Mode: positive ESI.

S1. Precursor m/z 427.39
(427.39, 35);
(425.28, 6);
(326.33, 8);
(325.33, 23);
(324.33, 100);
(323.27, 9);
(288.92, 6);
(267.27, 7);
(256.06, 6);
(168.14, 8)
Best ion formula, uncertain: C25H51N2O3+. A better scan would help confirm this. Confidence 0.71. Elutes at 392 s.
Ranked candidates for C25H50N2O3 [M+H]+: 30% carboxymethyl-dimethyl-[3-(octadecanoylamino)propyl]azanium, CCCCCCCCCCCCCCCCCC(=O)NCCC[N+](C)(C)CC(=O)[O-]; 8% CC(C)CCCCCCCCCCCCCCC(=O)NCCC[N+](C)(C)CC(=O)[O-]; 62% something else

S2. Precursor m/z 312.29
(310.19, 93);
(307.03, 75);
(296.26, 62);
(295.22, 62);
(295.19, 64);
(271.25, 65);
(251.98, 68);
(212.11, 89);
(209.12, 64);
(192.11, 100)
Best ion formula, uncertain: C19H38NO2+. A better scan would help confirm this. Elutes at 314 s.

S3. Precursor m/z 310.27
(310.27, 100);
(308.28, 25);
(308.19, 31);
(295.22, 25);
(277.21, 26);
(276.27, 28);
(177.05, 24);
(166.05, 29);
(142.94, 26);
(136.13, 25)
Best ion formula, uncertain: C17H37NNaO2+. This ion alone may not settle the call. Elutes at 328 s.

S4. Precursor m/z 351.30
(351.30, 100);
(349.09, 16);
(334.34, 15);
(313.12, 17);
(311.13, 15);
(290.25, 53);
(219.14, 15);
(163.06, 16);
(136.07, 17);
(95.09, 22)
Best ion formula, uncertain: C19H40N2NaO2+. This ion alone may not settle the call. Elutes at 324 s.

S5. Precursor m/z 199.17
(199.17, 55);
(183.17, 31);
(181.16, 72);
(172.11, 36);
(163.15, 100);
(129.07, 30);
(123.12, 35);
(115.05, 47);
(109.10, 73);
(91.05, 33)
Tentatively gamma-Dodecalactone, CCCCCCCCC1CCC(=O)O1 or a related isomer (C12H22O2, [M+H]+). Elutes at 358 s.

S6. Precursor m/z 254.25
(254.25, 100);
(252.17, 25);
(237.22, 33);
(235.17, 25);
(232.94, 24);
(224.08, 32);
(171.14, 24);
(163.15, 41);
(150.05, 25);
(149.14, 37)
Best ion formula, uncertain: C16H32NO+. A better scan would help confirm this. Elutes at 302 s.

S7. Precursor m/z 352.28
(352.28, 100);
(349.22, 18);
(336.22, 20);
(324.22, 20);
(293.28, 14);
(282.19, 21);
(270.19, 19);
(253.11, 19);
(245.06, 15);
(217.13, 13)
Best ion formula, uncertain: C19H39NNaO3+. This ion alone may not settle the call. Elutes at 309 s.

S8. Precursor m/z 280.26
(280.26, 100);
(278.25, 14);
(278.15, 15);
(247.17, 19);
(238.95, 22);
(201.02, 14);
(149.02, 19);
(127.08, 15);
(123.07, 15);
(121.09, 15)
Best ion formula, uncertain: C18H34NO+. This ion alone may not settle the call. Elutes at 298 s.

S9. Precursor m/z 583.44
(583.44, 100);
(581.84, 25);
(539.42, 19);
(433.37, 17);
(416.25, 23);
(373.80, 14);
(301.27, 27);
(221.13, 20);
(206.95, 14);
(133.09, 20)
The ion is C30H63O10+. Elutes at 407 s.

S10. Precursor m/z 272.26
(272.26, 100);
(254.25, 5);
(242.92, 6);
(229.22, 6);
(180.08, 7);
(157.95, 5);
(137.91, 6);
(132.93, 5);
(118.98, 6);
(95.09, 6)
The ion is C16H34NO2+. A better scan would help confirm this. Elutes at 298 s.

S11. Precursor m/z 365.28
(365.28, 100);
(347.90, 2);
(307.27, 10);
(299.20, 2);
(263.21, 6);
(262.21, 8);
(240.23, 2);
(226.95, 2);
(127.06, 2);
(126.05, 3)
Best ion formula, uncertain: C19H38N2NaO3+. A better scan would help confirm this. Elutes at 285 s.

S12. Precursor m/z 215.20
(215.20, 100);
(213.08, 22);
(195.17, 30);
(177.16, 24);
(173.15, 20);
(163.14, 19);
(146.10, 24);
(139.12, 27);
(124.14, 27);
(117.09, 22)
Best ion formula, uncertain: C13H27O2+. A better scan would help confirm this. Elutes at 403 s.

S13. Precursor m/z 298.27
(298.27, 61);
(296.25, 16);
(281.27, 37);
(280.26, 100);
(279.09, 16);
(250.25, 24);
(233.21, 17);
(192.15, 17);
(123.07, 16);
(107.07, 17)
The ion is C18H36NO2+. Elutes at 296 s.

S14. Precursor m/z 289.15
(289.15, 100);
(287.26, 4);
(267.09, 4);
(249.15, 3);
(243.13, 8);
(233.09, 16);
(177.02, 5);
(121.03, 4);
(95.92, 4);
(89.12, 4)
Best ion formula, uncertain: C12H27NaO4P+. A better scan would help confirm this. Elutes at 358 s.

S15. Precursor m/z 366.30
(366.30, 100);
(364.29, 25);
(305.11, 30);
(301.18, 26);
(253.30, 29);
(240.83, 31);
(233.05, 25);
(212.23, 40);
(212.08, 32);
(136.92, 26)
Best ion formula, uncertain: C20H41NNaO3+. This ion alone may not settle the call. Elutes at 330 s.

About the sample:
Source: Homo sapiens
Acquired on: maXis
Preparation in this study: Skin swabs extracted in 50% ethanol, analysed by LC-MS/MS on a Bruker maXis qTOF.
Time: day 7
Material: facial skin swab
Study: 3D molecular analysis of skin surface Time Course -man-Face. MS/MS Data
